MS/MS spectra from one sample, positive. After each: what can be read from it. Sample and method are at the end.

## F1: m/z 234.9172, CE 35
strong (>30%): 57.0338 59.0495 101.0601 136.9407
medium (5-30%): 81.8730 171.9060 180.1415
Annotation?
Neutral losses: H3PO4 to 136.9407. No confident formula. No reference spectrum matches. The spectrum may be mixed. Retention 46 s.

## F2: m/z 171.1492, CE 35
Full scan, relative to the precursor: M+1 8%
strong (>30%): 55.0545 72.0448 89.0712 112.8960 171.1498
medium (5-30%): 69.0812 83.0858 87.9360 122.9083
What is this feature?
[M+H]+ of C9H18N2O; best candidate, uncertain: 3-Cyclohexyl-1,1-dimethylurea, CN(C)C(=O)NC1CCCCC1. Retention 46 s.
Peak formulas, by exact mass: 55.0545 C4H7+; 72.0448 C3H6NO+ (loss of C6H13N); 83.0858 C6H11+ (loss of C3H8N2O); 89.0712 C3H9N2O+ (loss of C6H10); 171.1498 C9H19N2O+ (precursor)
Ranked candidates for C9H18N2O [M+H]+: 3-Cyclohexyl-1,1-dimethylurea, CN(C)C(=O)NC1CCCCC1 0.59; N,N,4,4,6-pentamethyl-5,6-dihydro-1,3-oxazin-2-amine, CC1CC(C)(C)N=C(N(C)C)O1 0.05; other 0.36

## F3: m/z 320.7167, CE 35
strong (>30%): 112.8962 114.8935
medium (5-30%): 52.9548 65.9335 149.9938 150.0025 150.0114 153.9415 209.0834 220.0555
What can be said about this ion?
Likely inorganic or metal-containing ion. Retention 47 s.

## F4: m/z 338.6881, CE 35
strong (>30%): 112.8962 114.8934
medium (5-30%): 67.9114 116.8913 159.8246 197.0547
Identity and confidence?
Likely inorganic or metal-containing ion. This scan alone may not settle the call. Retention 46 s.

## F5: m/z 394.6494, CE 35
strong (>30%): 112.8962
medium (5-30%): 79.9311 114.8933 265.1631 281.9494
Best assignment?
Likely inorganic or metal-containing ion. Retention 48 s.

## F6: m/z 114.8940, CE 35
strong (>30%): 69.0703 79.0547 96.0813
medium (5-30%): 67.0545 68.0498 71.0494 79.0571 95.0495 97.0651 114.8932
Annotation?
No confident formula. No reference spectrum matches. Retention 47 s.

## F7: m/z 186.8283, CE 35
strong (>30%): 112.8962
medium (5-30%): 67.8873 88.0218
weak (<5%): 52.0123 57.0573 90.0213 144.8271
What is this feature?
Likely inorganic or metal-containing ion. This scan alone may not settle the call. Retention 47 s.

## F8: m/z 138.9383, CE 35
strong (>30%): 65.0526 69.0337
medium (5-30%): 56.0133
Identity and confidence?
Best ion formula, uncertain: C4HClNaS+. This scan alone may not settle the call. Some main peaks are unassigned, so the spectrum may be mixed. Retention 47 s.

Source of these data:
Source: Vibrio cholerae
MS platform: Thermo Fusion Orbitrap
Run details: method: hilic pos; genotype: wild type; strain: N16961 background; material: bacterial cells; sample source: Bacterial origin
Dataset: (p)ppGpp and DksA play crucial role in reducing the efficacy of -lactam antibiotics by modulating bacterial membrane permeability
